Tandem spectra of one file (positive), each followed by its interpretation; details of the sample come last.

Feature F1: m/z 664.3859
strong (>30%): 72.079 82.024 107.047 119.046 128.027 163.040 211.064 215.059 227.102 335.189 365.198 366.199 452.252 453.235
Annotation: Tentative composition C31H55N5NaO9+. Another ion of the same compound would help confirm this. (p = 0.72). Elutes at 134 s.

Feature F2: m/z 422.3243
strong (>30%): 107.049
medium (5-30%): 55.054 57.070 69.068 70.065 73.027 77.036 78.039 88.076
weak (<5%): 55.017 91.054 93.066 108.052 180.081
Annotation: Low-mass fragments fit 88.076 C4H10NO+, 73.027 C3H5O2+, 70.065 C4H8N+, 69.068 C5H9+, 57.070 C4H9+, 55.054 C4H7+. Commonly read as 70.065 (proline immonium), though other structures fit. Tentative formulas, best first: C25H44NO4+ (75% of fragment height). Elutes at 135 s.

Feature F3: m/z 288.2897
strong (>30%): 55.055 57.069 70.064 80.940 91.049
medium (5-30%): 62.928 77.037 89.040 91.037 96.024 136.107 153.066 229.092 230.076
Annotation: Ion formula C17H38NO2+; adduct and structure open. This scan alone may not settle the call. Much of the strong signal is not assigned to this ion. Elutes at 135 s.

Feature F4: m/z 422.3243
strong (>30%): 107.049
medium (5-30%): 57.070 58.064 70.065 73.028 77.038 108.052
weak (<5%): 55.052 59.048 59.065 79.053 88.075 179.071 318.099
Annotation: Low-mass fragments fit 73.028 C3H5O2+, 70.065 C4H8N+, 58.064 C3H8N+, 57.070 C4H9+. Tentative formulas, best first: C25H44NO4+ (73% of fragment height). Elutes at 136 s.

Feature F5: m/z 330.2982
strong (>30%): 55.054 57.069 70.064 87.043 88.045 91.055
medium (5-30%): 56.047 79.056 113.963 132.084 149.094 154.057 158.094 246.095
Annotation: Tentative composition C19H40NO3+. (p = 0.81). Elutes at 136 s.

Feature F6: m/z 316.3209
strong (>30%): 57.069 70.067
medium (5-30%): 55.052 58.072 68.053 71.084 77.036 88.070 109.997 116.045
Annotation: A weak lead: FA 19:0, C19H38O2, [M+NH4]+. This scan alone may not settle the call. (p = 0.61). Elutes at 137 s.

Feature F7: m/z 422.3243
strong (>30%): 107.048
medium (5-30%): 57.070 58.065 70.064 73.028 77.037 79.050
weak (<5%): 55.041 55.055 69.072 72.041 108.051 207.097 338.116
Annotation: Low-mass fragments fit 73.028 C3H5O2+, 70.064 C4H8N+, 58.065 C3H8N+, 57.070 C4H9+. Tentative formulas, best first: C25H44NO4+ (64% of fragment height). Elutes at 137 s.

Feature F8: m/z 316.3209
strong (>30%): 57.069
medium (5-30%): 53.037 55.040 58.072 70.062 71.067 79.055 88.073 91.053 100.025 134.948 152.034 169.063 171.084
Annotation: [M+NH4]+ of C19H38O2; a weak lead is FA 19:0, CCCCCCCCCCCCCCCCCCC(=O)O or something close to it. Much of the strong signal is not assigned to this ion. Elutes at 138 s.

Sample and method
Species: Antarctic bacteria
MS platform: Agilent QTOF
Preparation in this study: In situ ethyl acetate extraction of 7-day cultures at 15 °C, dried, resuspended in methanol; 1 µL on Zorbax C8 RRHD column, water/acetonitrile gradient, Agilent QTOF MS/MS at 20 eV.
Treatment: lipopolysaccharide (LPS)
Medium: IMA
Data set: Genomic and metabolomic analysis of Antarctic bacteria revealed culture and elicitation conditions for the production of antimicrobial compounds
Keywords: Metabolome, Antarctic, Bacteria
